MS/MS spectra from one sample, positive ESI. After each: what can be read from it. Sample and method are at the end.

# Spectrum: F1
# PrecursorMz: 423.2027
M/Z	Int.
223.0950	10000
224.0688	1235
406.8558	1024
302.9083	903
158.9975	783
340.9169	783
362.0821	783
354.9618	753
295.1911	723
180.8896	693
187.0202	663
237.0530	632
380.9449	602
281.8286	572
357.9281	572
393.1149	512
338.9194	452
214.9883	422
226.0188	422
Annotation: Ion formula probably C20H32NaO8+. A better scan would help confirm this. It comes off at 4.6 min.
Fragment ions: 187.0202 = C5H8NaO6+; 295.1911 = C17H27O4+ (loss of C3H5NaO4)

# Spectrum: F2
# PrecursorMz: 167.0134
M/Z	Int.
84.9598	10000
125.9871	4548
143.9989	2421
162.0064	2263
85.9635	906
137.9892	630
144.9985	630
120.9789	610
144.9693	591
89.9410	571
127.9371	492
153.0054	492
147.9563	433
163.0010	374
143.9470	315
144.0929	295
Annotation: Reads as inorganic or metal-containing ion. It comes off at 14.7 min.

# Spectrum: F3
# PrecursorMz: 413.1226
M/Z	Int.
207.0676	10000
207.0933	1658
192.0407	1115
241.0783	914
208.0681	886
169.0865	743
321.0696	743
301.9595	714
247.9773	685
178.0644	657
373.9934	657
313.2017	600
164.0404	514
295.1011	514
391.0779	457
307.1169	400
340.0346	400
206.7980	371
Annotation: Ion formula probably C22H21O8+. Another ion of the same compound would help confirm this. Some main peaks are unassigned, so the spectrum may be mixed. It comes off at 4.2 min.

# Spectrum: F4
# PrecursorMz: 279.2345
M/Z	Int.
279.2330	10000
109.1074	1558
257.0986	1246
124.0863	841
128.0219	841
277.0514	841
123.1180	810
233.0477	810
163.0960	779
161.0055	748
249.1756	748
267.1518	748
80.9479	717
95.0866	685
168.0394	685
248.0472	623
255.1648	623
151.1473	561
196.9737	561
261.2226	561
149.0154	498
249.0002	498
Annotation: Losses from the precursor: H2O to 261.2226. It comes off at 9.0 min.

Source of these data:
Species: Citrus medica
Mass spectrometer: maXis 4G
Extract: ethanol
Material: leaf
Strain: Citron
Study: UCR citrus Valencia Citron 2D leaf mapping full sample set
